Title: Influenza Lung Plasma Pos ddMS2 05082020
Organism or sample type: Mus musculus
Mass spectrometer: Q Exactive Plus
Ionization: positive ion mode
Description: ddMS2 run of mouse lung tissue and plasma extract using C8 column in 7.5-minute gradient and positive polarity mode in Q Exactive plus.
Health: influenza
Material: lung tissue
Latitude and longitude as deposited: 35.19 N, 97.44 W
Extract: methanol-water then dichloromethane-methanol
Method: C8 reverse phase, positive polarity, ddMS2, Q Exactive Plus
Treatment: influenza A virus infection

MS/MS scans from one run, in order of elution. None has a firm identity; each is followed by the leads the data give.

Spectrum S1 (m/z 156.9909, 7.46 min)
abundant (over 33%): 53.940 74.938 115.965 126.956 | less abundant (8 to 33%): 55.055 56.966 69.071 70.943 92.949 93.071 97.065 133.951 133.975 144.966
Likely inorganic or metal-containing ion. Confidence 0.80.

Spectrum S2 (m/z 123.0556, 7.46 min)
abundant (over 33%): 123.056 [C6H7N2O+ precursor] | less abundant (8 to 33%): 80.050 [C5H6N+] 95.050 | low abundance (up to 8%): 53.039 [C4H5+] 67.055 [C5H7+] 78.035 81.071 95.086 96.045 [C5H6NO+] 105.045 106.029 [C6H4NO+]
Tentatively Nicotinamide, NC(=O)c1cccnc1 or a related isomer (C6H6N2O, [M+H]+). Confidence 0.67.
Structure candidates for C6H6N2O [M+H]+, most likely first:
Nicotinamide, NC(=O)c1cccnc1 41%
other 59%

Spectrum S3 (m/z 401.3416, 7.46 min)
abundant (over 33%): 401.343 [C27H45O2+ precursor] | less abundant (8 to 33%): 81.071 [C6H9+] 93.071 [C7H9+] 95.086 [C7H11+] 159.117 [C12H15+] 383.330 | low abundance (up to 8%): 57.071 [C4H9+] 71.911 107.086 [C8H11+] 159.927 175.113 [C12H15O+] 197.971 298.849 329.766
Tentatively 7-Oxocholesterol, CC(C)CCCC(C)C1CCC2C3C(=O)C=C4CC(O)CCC4(C)C3CCC12C or a related isomer (C27H44O2, [M+H]+). Confidence 0.56.
Structure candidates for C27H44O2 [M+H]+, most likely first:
7-Oxocholesterol, CC(C)CCCC(C)C1CCC2C3C(=O)C=C4CC(O)CCC4(C)C3CCC12C 34%
CC(C)CCCC(C)C1CCC2C3C(C=O)C4(O)C=CCCC4(C)C3CCC12C 6%
7-Dehydrocholesterol 5,6-oxide, CC(C)CCCC(C)C1CCC2C3=CC4OC45CC(O)CCC5(C)C3CCC21C 6%
5.alpha.Cholest-7-ene-3.beta.ol-6-one, CC(C)CCCC(C)C1CCC2C3=CC(=O)C4CC(O)CCC4(C)C3CCC21C 6%
CC(C)CCCC(C)C1CCC2C3=C(C(=O)CC21C)C1(C)CCC(O)CC1CC3 5%
other 43%

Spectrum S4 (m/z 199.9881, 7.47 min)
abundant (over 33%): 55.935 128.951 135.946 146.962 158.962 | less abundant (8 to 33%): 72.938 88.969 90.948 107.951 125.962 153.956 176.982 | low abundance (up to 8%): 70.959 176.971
Likely inorganic or metal-containing ion. Confidence 0.80.

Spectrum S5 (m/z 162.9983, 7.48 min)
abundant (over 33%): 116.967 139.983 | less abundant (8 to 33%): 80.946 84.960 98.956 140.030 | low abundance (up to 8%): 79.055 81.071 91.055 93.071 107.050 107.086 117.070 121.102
Likely inorganic or metal-containing ion. This scan alone may not settle the call. Confidence 0.78.

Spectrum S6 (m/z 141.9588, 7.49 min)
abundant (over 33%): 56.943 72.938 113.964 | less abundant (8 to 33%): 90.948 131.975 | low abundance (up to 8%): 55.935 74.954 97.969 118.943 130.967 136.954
Likely inorganic or metal-containing ion. Confidence 0.80.
